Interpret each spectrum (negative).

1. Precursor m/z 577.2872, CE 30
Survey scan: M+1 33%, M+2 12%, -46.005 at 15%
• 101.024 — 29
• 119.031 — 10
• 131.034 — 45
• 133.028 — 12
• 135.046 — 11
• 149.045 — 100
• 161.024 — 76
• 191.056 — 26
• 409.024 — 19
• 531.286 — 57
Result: Tentative composition C27H45O13-. This spectrum alone may not be enough to confirm it. Estimated probability 0.70. Retention 4.4 min.
Fragment ions: 101.024 C4H5O3-; 131.034 C5H7O4-; 135.046 C8H7O2-; 149.045 C5H9O5-; 161.024 C9H5O3-; 191.056 C7H11O6-

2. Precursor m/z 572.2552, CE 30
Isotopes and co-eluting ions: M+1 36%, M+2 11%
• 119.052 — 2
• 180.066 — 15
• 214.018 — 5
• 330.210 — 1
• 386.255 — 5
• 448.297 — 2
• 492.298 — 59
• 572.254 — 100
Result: Likely formula C27H43NO10S ([M-H]-, ion C27H42NO10S-). Likely class: Carboxylic acids and derivatives. Estimated probability 0.77. Retention 4.4 min.
Fragment ions: 180.066 C9H10NO3-; 214.018 C8H8NO4S-; 386.255 C20H36NO6-; 492.298 C27H42NO7- (SO3 lost); 572.254 precursor

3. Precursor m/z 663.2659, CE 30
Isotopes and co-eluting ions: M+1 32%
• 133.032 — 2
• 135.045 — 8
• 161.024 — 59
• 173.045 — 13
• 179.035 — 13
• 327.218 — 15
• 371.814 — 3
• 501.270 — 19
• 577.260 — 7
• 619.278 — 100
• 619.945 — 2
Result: Likely formula C33H44O14 ([M-H]-, ion C33H43O14-). Estimated probability 0.72. Retention 4.4 min.
Fragment ions: 135.045 C8H7O2-; 161.024 C9H5O3-; 173.045 C7H9O5-; 179.035 C9H7O4-; 327.218 C18H31O5-; 619.278 C32H43O12- (CO2 lost)

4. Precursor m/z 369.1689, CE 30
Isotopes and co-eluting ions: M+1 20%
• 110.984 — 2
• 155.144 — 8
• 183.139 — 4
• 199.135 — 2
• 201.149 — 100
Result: Formula candidates: C15H30O8P- 0.67. If right, neutral C15H31O8P, [M-H]-. Under C15H30O8P-: fragments: 201.149 C11H21O3-, 183.139 C11H19O2-, 155.144 C10H19O-. Retention 4.4 min.

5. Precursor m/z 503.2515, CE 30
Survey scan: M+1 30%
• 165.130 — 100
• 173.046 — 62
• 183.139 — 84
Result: Tentative composition C24H39O11-. A better scan would help confirm this. Estimated probability 0.70. Retention 4.4 min.
Fragment ions: 173.046 C7H9O5-; 183.139 C11H19O2-

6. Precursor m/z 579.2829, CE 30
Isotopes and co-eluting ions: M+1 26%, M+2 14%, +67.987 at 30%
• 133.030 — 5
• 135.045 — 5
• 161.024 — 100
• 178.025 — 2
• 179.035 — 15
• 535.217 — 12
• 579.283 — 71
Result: Tentatively CC(C)C1(O)CCC2(C)C(OC3OC(COC(=O)C=Cc4ccc(O)c(O)c4)C(O)C(O)C3O)CCC(C)(O)C2C1 or a related isomer (C30H44O11, [M-H]-). Estimated probability 0.51. Retention 4.4 min.
Chance of each structure for C30H44O11 [M-H]-: CC(C)C1(O)CCC2(C)C(OC3OC(COC(=O)C=Cc4ccc(O)c(O)c4)C(O)C(O)C3O)CCC(C)(O)C2C1: 0.32; CC(C)C1CCC2(C)C(O)CCC(C)(O)C2C1OC1OC(COC(=O)C=Cc2ccc(O)c(O)c2)C(O)C(O)C1O (in silico): 0.04; other: 0.64
Fragment ions: 133.030 C8H5O2-; 135.045 C8H7O2-; 161.024 C9H5O3-; 179.035 C9H7O4-; 535.217 C27H35O11- (C3H8 lost); 579.283 precursor

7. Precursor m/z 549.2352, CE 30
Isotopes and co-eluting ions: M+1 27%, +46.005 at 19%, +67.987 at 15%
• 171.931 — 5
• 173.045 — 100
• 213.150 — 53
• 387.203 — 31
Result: Likely formula C28H38O11 ([M-H]-, ion C28H37O11-). Estimated probability 0.72. Retention 4.4 min.
Fragment ions: 173.045 C7H9O5-; 213.150 C12H21O3-; 387.203 C19H31O8-

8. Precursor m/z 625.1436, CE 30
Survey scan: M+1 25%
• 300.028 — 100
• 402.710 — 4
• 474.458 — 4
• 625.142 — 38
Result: Likely O=c1c(OC2OC(CO)C(OC3OC(CO)C(O)C(O)C3O)C(O)C2O)c(-c2ccc(O)c(O)c2)oc2cc(O)cc(O)c12 or a close isomer (C27H30O17, [M-H]-). Likely class: Flavonoids. Estimated probability 0.75. Retention 4.5 min.
Chance of each structure for C27H30O17 [M-H]-: O=c1c(OC2OC(CO)C(OC3OC(CO)C(O)C(O)C3O)C(O)C2O)c(-c2ccc(O)c(O)c2)oc2cc(O)cc(O)c12: 0.07; Quercetin 3-O-sophoroside, O=c1c(OC2OC(CO)C(O)C(O)C2OC2OC(CO)C(O)C(O)C2O)c(-c2ccc(O)c(O)c2)oc2cc(O)cc(O)c12: 0.04; other: 0.89
Fragment ions: 300.028 C15H8O7-•; 625.142 precursor

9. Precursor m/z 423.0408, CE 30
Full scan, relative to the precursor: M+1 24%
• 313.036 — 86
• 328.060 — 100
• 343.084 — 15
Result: Likely formula C18H16O10S ([M-H]-, ion C18H15O10S-). Estimated probability 0.98. Retention 4.5 min.
Chance of each structure for C18H16O10S [M-H]-: Mikanin 3-O-sulfate, COc1ccc(-c2oc3cc(OC)c(OC)c(O)c3c(=O)c2OS(=O)(=O)O)cc1: 0.06; Quercetin 7,3',4'-trimethyl ether 3-sulfate, COc1cc(O)c2c(=O)c(OS(=O)(=O)O)c(-c3ccc(OC)c(OC)c3)oc2c1: 0.04; COc1ccc(-c2oc3cc(OS(=O)(=O)O)c(OC)c(O)c3c(=O)c2OC)cc1 (in silico): 0.04; other: 0.86
Fragment ions: 313.036 C16H9O7-; 328.060 C17H12O7-•

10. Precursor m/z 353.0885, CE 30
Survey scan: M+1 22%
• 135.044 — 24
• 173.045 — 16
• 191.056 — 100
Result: [M-H]- of C16H18O9, probably Chlorogenic Acid, O=C(C=Cc1ccc(O)c(O)c1)OC1CC(O)(C(=O)O)CC(O)C1O. Estimated probability 0.87. Retention 4.5 min.
Chance of each structure for C16H18O9 [M-H]-: Chlorogenic Acid, O=C(C=Cc1ccc(O)c(O)c1)OC1CC(O)(C(=O)O)CC(O)C1O: 0.87; other: 0.13
Fragment ions: 173.045 C7H9O5- (piece *C1CC(O)(C(=O)O)CC(O)C1O); 191.056 C7H11O6- quinate

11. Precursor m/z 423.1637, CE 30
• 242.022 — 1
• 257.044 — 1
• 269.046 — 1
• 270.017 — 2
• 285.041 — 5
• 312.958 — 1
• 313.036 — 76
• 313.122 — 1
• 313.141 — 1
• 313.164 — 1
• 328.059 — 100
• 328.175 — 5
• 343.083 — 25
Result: Tentative composition C16H27N2O11-. This ion alone may not settle the call. Much of the strong signal is not assigned to this ion. The spectrum may be mixed. Retention 4.6 min.

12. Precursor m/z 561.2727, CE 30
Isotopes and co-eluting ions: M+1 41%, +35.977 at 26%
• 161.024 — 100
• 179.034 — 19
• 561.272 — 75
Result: Likely formula C30H42O10 ([M-H]-, ion C30H41O10-). Estimated probability 0.92. Retention 4.6 min.
Fragment ions: 161.024 C9H5O3-; 179.034 C9H7O4-; 561.272 precursor

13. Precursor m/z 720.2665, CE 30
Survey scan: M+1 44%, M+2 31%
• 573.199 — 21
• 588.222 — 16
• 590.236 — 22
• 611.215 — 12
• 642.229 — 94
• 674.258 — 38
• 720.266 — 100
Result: Losses from the precursor: CH2O2 to 674.258, C5H8O4 to 588.222. Formula candidates: C38H42NO13- 0.56. Under C38H42NO13-: fragment formulas: 674.258 C37H40NO11-, 611.215 C32H35O12-, 588.222 C33H34NO9-, 573.199 C29H33O12-. Retention 4.6 min.

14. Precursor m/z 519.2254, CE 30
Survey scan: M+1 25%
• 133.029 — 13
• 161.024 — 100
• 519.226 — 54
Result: Tentative composition C27H35O10-. A better scan would help confirm this. Estimated probability 0.71. Retention 4.7 min.
Fragment ions: 133.029 C8H5O2-; 161.024 C9H5O3-; 519.226 precursor

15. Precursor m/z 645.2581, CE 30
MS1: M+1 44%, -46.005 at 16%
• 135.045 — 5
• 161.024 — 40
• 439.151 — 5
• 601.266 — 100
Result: Tentative composition C33H41O13-. Estimated probability 0.67. Retention 4.7 min.
Fragment ions: 135.045 C8H7O2-; 161.024 C9H5O3-; 601.266 C32H41O11- (CO2 lost)

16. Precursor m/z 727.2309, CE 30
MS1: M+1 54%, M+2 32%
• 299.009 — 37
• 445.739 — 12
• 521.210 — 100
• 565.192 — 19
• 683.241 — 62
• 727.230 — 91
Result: Losses from the precursor: CO2 to 683.241. Formula candidates: C29H43O21- 0.70. If right, neutral C29H44O21, [M-H]-. Under C29H43O21-: fragment formulas: 683.241 C28H43O19-, 565.192 C27H33O13-, 521.210 C19H37O16-, 299.009 C4H11O15-. Retention 4.7 min.

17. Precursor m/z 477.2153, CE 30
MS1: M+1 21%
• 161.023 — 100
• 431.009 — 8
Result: The ion is C25H33O9-. A better scan would help confirm this. Retention 4.7 min.

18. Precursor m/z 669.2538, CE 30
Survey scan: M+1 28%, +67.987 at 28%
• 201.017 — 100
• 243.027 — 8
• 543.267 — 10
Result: Tentative composition C33H42NaO13-. This ion alone may not settle the call. Estimated probability 0.79. Retention 4.7 min.
Fragment ions: 201.017 C9H6NaO4-; 243.027 C11H8NaO5-

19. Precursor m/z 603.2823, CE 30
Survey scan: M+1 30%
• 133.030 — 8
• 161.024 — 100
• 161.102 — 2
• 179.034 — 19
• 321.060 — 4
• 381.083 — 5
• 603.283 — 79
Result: Tentative composition C32H43O11-. Estimated probability 0.68. Retention 4.7 min.
Fragment ions: 133.030 C8H5O2-; 161.024 C9H5O3-; 179.034 C9H7O4-; 381.083 C17H17O10-; 603.283 precursor

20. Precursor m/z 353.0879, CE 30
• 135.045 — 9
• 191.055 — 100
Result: Chlorogenic Acid, O=C(C=Cc1ccc(O)c(O)c1)OC1CC(O)(C(=O)O)CC(O)C1O or a close isomer (C16H18O9, [M-H]-). Estimated probability 0.94. Retention 4.8 min.
Chance of each structure for C16H18O9 [M-H]-: Chlorogenic Acid, O=C(C=Cc1ccc(O)c(O)c1)OC1CC(O)(C(=O)O)CC(O)C1O: 0.39; Cryptochlorogenic acid, O=C(C=Cc1ccc(O)c(O)c1)OC1C(O)CC(O)(C(=O)O)CC1O: 0.07; 1-Caffeoylquinic acid, O=C(C=Cc1ccc(O)c(O)c1)OC1(C(=O)O)CC(O)C(O)C(O)C1: 0.04; other: 0.50
Fragment ions: 135.045 C8H7O2-; 191.055 C7H11O6-

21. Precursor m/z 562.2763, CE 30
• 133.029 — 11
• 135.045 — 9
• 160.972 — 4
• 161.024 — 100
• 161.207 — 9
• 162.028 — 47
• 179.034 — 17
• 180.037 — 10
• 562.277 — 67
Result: Likely formula C30H42O10 ([M-H]-, ion C30H41O10-). What was isolated is the M+1 isotope of that ion. Estimated probability 0.86. Retention 4.8 min.

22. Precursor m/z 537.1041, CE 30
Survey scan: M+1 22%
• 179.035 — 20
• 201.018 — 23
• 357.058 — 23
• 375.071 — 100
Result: Tentatively 3,4-di-O-caffeoylquinic acid, O=C(C=Cc1ccc(O)c(O)c1)OC1CC(O)(C(=O)O)CC(O)C1OC(=O)C=Cc1ccc(O)c(O)c1 (C25H24O12, [M+Na-2H]-). This ion alone may not settle the call. Estimated probability 0.68. Retention 4.8 min.
Fragment ions: 179.035 C9H7O4-; 357.058 C16H14NaO8-

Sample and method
Sample origin: Ipomoea batatas
Mass spectrometer: Shimadzu LCMS-9030
This injection: extract: 80% methanol; method: reversed-phase C18, negative mode, Shimadzu LCMS-9030 qTOF; strain: Bellevue; material: leaves; sample source: leaves Biological Replication
Data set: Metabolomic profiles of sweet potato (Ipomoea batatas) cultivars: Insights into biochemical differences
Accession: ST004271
